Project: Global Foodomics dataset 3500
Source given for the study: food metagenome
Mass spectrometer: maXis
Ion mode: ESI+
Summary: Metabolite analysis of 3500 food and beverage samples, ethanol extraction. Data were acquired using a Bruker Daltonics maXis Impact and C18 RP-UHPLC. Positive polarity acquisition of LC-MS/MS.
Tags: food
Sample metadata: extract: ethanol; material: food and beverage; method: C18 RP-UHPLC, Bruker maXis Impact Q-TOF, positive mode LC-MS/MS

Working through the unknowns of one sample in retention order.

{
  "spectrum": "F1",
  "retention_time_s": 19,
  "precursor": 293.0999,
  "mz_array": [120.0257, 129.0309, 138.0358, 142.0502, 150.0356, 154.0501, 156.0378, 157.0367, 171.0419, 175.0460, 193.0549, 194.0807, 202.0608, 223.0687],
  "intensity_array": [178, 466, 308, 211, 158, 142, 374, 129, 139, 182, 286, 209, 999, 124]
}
Small ions: 154.0501 C7H8NO3+, 142.0502 C6H8NO3+.

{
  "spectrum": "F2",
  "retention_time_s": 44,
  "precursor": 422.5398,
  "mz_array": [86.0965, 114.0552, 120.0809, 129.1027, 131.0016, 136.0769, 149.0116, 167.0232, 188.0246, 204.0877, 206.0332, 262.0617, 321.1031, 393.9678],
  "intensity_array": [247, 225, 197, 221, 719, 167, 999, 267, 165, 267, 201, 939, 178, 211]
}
Small ions: 129.1027 C6H13N2O+, 120.0809 C8H10N+, 114.0552 C5H8NO2+, 86.0965 C5H12N+. Often a marker: 120.0809 (phenylalanine immonium), 86.0965 (leucine or isoleucine immonium); isomers are possible.

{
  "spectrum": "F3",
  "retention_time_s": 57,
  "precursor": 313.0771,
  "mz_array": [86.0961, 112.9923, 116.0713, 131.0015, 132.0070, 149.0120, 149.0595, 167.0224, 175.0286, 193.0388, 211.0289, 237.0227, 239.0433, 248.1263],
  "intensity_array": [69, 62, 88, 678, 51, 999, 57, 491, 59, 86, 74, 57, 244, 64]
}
Small ions: 116.0713 C5H10NO2+, 86.0961 C5H12N+.

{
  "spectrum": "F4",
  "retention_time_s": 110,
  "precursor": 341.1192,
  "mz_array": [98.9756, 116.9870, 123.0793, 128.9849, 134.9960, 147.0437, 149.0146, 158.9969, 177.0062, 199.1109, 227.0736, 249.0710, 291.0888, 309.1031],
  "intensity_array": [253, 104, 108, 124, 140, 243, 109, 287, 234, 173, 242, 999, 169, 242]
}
Probably not a sample metabolite as such: calcium adduct ion, CaC17H21N2O3+.

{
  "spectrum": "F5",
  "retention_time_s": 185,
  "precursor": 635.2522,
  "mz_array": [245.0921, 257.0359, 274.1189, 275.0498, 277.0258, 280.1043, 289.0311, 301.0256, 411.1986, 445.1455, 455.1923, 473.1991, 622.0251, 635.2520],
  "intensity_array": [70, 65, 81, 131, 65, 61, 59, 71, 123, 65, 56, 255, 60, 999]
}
Likely formula C26H44O16 ([M+Na]+, ion C26H44NaO16+). This scan alone may not settle the call.
Ranked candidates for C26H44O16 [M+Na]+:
- CC(CC=CCC(C)C(CC(=O)O)OC1OC(CO)C(O)C(O)C1O)C(CC(=O)O)OC1OC(CO)C(O)C(O)C1O (0.11)
- something else (0.89)

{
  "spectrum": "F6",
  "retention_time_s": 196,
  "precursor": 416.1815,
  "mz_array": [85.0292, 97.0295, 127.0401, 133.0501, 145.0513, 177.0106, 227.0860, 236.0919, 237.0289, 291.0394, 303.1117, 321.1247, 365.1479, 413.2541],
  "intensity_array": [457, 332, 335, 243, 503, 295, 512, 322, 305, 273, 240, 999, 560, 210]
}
Small ions: 145.0513 C7H5N4+, 133.0501 C5H9O4+, 85.0292 C4H5O2+.

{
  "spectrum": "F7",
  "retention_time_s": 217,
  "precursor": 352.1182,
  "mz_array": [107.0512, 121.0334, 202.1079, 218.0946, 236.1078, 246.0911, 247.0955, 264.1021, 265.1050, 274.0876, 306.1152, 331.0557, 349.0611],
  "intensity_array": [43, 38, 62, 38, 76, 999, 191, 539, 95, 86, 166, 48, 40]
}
Assigned ions: 264.1021 C17H14NO2+, 246.0911 C17H12NO+. Likely formula C20H17NO5 ([M+H]+, ion C20H18NO5+).

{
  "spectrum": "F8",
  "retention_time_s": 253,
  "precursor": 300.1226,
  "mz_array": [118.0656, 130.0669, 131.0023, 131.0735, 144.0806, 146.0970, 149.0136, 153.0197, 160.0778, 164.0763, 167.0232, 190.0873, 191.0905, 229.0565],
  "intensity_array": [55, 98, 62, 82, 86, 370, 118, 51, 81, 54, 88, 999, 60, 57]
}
Tentative formulas, best first: C17H18NO4+ 0.63. Top candidate: [M+H]+ of C17H17NO4. Under C17H18NO4+: fragments: 190.0873 C11H12NO2+, 146.0970 C10H12N+, 144.0806 C10H10N+, 118.0656 C8H8N+.
